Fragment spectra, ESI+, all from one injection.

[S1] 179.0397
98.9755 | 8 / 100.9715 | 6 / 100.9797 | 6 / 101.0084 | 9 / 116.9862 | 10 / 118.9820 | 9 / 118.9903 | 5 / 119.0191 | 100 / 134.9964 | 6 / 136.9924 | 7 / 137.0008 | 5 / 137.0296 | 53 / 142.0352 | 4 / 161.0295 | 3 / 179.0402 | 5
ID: Precursor loses C2H2O to 137.0296, C2H4O2 to 119.0191.

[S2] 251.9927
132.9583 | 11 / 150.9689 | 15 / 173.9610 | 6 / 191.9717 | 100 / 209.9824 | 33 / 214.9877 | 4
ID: Reads as inorganic or metal-containing ion.

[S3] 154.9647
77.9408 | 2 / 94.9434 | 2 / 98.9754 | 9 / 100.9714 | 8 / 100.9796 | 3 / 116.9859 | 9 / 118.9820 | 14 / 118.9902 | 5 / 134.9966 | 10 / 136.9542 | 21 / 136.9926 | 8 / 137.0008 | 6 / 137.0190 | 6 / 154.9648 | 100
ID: Reads as inorganic or metal-containing ion.

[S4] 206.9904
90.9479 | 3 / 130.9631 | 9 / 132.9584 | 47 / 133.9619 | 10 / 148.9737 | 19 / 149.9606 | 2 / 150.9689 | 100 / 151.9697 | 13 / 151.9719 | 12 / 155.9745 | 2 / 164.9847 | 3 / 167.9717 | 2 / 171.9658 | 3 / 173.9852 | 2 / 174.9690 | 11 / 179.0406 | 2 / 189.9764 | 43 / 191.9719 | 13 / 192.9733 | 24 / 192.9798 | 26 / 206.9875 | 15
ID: Reads as inorganic or metal-containing ion.

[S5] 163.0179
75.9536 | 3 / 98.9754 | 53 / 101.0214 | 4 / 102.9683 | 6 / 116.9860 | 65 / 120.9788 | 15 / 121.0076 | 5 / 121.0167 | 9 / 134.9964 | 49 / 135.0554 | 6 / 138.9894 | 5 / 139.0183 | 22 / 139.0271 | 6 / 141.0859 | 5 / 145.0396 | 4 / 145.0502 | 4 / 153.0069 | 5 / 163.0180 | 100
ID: Likely calcium adduct ion: CaC6H7N2O+.

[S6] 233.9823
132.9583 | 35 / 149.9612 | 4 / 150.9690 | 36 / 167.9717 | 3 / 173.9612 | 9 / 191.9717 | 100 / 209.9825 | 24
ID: Reads as inorganic or metal-containing ion.

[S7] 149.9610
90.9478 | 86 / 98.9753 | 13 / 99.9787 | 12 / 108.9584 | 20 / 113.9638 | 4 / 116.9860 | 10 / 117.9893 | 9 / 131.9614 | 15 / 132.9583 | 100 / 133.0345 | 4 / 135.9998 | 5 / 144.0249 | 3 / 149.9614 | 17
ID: Reads as inorganic or metal-containing ion.

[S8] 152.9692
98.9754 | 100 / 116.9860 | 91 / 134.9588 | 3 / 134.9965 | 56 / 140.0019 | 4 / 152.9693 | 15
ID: Reads as inorganic or metal-containing ion.

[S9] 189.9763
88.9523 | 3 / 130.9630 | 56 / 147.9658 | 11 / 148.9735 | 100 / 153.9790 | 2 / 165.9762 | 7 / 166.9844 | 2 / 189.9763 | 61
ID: Reads as inorganic or metal-containing ion.

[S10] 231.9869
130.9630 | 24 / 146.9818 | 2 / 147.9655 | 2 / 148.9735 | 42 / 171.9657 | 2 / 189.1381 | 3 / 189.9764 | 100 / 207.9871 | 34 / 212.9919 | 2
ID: Reads as inorganic or metal-containing ion.

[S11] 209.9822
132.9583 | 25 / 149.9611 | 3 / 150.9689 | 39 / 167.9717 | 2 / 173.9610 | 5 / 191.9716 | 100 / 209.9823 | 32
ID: Reads as inorganic or metal-containing ion.

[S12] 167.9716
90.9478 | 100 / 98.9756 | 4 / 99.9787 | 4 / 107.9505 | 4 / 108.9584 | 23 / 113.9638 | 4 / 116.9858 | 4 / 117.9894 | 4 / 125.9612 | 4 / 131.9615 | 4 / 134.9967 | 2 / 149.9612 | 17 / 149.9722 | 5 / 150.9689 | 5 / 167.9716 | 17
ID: Reads as inorganic or metal-containing ion.

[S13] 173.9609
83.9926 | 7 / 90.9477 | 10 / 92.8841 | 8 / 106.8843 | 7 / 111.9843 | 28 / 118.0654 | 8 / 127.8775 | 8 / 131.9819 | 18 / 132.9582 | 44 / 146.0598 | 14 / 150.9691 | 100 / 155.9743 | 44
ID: Reads as inorganic or metal-containing ion.

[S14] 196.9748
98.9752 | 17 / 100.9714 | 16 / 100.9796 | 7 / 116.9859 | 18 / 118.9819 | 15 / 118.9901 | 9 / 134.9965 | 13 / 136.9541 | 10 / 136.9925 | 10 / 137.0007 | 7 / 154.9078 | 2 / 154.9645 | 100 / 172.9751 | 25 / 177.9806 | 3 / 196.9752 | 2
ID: Reads as inorganic or metal-containing ion.

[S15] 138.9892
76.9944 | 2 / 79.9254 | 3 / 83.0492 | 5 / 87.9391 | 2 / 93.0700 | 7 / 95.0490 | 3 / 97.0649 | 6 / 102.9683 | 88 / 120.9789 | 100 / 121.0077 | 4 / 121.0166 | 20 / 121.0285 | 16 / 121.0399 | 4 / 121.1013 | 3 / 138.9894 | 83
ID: Precursor loses H2O to 120.9789, 2 H2O to 102.9683.

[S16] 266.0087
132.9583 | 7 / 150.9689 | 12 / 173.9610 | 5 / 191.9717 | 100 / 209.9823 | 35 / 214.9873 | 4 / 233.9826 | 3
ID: Reads as inorganic or metal-containing ion.

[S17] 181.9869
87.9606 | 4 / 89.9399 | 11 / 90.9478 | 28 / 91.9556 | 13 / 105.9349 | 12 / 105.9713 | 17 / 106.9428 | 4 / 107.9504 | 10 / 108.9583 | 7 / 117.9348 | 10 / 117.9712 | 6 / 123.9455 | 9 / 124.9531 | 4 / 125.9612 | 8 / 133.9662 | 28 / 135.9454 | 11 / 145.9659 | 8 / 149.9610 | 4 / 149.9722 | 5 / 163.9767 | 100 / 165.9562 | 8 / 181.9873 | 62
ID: Reads as inorganic or metal-containing ion.
